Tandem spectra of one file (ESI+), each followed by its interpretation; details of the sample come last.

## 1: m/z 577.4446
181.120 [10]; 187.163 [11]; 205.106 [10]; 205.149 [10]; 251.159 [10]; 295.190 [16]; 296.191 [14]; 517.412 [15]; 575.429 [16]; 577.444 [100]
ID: Best ion formula, uncertain: C35H61O6+. A better scan would help confirm this. Retention 11.3 min.

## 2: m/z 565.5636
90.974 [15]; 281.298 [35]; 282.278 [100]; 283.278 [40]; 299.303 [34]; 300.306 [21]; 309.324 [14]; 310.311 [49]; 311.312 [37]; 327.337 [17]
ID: The ion is C36H73N2O2+. A better scan would help confirm this. Some main peaks are unassigned, so the spectrum may be mixed. Retention 10.6 min.

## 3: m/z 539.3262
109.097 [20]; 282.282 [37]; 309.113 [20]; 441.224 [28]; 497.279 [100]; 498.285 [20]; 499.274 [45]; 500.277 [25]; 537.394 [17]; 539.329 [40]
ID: Best ion formula, uncertain: C31H49NaO4P+. Another ion of the same compound would help confirm this. Some main peaks are unassigned, so the spectrum may be mixed. Retention 10.4 min.

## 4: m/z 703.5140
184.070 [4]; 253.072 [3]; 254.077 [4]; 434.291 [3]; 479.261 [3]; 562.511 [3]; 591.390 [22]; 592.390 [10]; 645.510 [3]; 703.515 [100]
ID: Best ion formula, uncertain: C40H72NaO8+. Another ion of the same compound would help confirm this. Retention 12.7 min.

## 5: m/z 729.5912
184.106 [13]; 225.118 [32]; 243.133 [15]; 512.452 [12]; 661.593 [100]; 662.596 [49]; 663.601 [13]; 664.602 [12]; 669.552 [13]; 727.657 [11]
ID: Ranked ion formulas (unconfirmed): C41H82N2O6P+, score 0.12. Retention 11.4 min.

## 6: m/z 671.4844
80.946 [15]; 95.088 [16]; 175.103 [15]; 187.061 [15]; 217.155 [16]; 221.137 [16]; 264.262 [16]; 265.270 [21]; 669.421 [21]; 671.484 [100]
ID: Best ion formula, uncertain: C39H68NaO7+. Retention 10.7 min.

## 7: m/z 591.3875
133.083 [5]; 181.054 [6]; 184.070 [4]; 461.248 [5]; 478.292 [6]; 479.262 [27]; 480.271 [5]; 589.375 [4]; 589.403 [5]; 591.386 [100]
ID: Best ion formula, uncertain: C34H55O8+. A better scan would help confirm this. Retention 9.6 min.

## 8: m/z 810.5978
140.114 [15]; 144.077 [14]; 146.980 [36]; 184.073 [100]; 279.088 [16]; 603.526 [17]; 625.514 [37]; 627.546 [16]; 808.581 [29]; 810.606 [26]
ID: Probably PC 38:4, C46H84NO8P, as [M+H]+. Retention 12.2 min.

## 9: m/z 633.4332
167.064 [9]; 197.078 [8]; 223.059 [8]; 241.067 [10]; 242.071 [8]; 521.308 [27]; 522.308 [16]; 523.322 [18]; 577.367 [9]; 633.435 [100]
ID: Precursor loses C4H8 to 577.367. Retention 11.0 min.

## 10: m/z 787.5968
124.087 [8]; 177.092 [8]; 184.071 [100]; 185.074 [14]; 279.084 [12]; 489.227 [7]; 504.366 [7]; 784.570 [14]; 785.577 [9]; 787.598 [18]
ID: Ion C43H84N2O8P+, likely [M+NH4]+ of C43H80NO8P; structure open. Class: Glycerophospholipids. Retention 12.2 min.

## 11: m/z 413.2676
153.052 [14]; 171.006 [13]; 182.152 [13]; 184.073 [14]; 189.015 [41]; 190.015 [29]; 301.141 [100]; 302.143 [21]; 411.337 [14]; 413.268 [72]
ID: Fragment formulas: 301.141 C16H22NaO4+, 189.015 C8H6NaO4+, 153.052 C6H10NaO3+. [M+Na]+ of C24H38O4; a weak lead is Dioctyl Phthalate, CCCCCCCCOC(=O)c1ccccc1C(=O)OCCCCCCCC or something close to it. Class: Benzene and substituted derivatives. Retention 9.8 min.
Chance of each structure for C24H38O4 [M+Na]+: Dioctyl Phthalate, CCCCCCCCOC(=O)c1ccccc1C(=O)OCCCCCCCC, p=0.34 | Diisooctyl phthalate, CC(C)CCCCCOC(=O)c1ccccc1C(=O)OCCCCCC(C)C, p=0.11 | CCCCCCC(C)OC(=O)c1ccccc1C(=O)OC(C)CCCCCC, p=0.05 | 2-O-(2-ethylhexyl) 1-O-octyl benzene-1,2-dicarboxylate, CCCCCCCCOC(=O)c1ccccc1C(=O)OCC(CC)CCCC, p=0.03 | not listed, p=0.47

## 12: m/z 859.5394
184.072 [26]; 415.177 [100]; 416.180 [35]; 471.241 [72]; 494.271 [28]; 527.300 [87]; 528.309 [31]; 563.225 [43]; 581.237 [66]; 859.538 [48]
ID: Unassigned. Retention 10.1 min.

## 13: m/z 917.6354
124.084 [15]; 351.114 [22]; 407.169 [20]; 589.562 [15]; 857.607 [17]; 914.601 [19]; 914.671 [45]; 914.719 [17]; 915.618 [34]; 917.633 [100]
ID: Precursor loses C2H4O2 to 857.607. Retention 10.8 min.

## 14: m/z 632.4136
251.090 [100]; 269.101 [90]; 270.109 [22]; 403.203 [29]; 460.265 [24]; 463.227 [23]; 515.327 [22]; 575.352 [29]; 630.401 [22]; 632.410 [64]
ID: Best ion formula, uncertain: C36H58NO8+. A better scan would help confirm this. Retention 9.0 min.

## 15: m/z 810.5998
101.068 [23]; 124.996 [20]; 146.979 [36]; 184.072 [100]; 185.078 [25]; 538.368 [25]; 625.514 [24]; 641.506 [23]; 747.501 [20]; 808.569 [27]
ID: Ion C46H85NO8P+, likely [M+H]+ of C46H84NO8P; structure open. Retention 11.3 min.

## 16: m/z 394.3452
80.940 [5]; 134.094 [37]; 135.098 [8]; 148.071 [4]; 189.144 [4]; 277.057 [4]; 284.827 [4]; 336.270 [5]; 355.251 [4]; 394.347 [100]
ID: Best ion formula, uncertain: C28H44N+. Retention 10.6 min.

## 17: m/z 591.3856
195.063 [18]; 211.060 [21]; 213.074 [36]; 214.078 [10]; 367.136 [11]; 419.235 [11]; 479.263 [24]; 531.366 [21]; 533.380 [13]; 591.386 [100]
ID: Precursor loses C2H4O2 to 531.366. Retention 10.2 min.

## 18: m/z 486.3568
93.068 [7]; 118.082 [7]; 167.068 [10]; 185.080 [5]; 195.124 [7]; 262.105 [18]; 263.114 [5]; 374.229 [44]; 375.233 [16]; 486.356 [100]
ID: Best ion formula, uncertain: C28H49NNaO4+. Another ion of the same compound would help confirm this. Retention 9.9 min.

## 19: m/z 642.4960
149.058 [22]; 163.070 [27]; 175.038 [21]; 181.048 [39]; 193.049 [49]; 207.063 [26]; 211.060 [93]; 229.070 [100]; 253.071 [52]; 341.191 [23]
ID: Best ion formula, uncertain: C36H68NO8+. A better scan would help confirm this. Retention 11.0 min.

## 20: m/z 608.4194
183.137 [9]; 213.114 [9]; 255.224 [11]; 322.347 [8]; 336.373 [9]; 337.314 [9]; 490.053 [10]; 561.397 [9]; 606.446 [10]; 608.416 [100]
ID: Best ion formula, uncertain: C38H55N3NaO2+. Another ion of the same compound would help confirm this. Retention 11.8 min.

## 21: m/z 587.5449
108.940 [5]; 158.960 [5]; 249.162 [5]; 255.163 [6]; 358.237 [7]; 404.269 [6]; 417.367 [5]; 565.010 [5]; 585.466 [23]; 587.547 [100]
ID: Best ion formula, uncertain: C36H72N2NaO2+. Another ion of the same compound would help confirm this. Retention 10.6 min.

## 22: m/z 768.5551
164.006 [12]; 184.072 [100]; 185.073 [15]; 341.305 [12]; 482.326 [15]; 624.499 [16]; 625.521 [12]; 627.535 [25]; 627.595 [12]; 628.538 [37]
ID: Best ion formula, uncertain: C43H79NO8P+. Class: Glycerophospholipids. Retention 9.5 min.

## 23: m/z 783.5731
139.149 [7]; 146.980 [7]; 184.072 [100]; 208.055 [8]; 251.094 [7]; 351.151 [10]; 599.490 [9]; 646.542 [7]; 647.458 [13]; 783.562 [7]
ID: Best ion formula, uncertain: C44H81NO8P+. What was isolated is the M+1 isotope of that ion. Retention 11.2 min.

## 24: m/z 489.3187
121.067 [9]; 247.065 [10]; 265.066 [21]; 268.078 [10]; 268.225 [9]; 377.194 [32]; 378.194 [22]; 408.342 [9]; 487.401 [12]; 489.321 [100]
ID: Best ion formula, uncertain: C27H46NaO6+. Another ion of the same compound would help confirm this. Retention 9.4 min.

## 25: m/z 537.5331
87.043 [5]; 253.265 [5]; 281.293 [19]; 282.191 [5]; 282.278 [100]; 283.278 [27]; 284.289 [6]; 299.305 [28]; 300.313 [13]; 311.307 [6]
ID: [M+H]+ of C34H68N2O2; a weak lead is N-[2-(hexadecanoylamino)ethyl]hexadecanamide, CCCCCCCCCCCCCCCC(=O)NCCNC(=O)CCCCCCCCCCCCCCC or something close to it. Class: Fatty Acyls. Retention 10.7 min.
Chance of each structure for C34H68N2O2 [M+H]+: N-[2-(hexadecanoylamino)ethyl]hexadecanamide, CCCCCCCCCCCCCCCC(=O)NCCNC(=O)CCCCCCCCCCCCCCC, p=0.61 | not listed, p=0.39

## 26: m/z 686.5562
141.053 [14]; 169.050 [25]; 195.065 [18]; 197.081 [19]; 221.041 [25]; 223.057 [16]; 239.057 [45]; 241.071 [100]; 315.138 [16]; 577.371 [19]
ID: Best ion formula, uncertain: C39H76NO8+. A better scan would help confirm this. Retention 12.3 min.

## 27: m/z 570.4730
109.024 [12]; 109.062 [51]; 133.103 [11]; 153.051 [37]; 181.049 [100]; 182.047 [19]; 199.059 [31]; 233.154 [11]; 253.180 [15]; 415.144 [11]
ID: Best ion formula, uncertain: C33H64NO6+. Retention 11.7 min.

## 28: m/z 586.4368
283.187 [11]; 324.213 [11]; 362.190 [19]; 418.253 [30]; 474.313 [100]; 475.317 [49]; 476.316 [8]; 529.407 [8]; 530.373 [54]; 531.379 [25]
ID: Best ion formula, uncertain: C38H56N3O2+. Retention 11.8 min.

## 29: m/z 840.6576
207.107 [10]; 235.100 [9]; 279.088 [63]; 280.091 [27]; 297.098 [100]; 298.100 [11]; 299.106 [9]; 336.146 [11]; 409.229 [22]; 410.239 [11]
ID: Best ion formula, uncertain: C48H90NO10+. A better scan would help confirm this. Retention 12.6 min.

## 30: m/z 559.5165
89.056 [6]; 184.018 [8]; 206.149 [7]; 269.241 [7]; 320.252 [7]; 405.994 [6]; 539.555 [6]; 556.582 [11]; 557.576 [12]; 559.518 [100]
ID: The ion is C34H68N2NaO2+. Another ion of the same compound would help confirm this. Retention 10.6 min.

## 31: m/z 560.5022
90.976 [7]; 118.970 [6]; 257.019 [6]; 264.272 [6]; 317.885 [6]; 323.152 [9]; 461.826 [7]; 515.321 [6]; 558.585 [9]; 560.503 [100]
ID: The ion is C34H67NNaO3+. Another ion of the same compound would help confirm this. Retention 12.6 min.

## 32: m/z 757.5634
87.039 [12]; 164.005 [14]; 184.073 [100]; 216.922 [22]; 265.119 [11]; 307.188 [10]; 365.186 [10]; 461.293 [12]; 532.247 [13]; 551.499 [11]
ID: Tentatively the lipid SM 40:7;O2 (C45H79N2O6P, [M+H-H2O]+). Retention 12.6 min.

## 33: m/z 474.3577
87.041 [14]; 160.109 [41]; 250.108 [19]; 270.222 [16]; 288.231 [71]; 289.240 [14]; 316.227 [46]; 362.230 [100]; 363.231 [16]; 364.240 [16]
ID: Best ion formula, uncertain: C29H48NO4+. Class: Piperidines. Retention 10.3 min.

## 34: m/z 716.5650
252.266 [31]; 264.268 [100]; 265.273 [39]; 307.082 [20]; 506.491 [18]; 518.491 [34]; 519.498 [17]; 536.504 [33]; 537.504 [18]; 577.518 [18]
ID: Tentatively the lipid HexCer 34:1;O3 (C40H77NO9, [M+H]+). Retention 10.7 min.

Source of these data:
Study organism: Homo sapiens
Instrument: maXis
Preparation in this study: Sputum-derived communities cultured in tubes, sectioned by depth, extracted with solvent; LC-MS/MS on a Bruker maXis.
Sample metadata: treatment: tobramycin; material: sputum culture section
Study: 3D WinCF Tubes
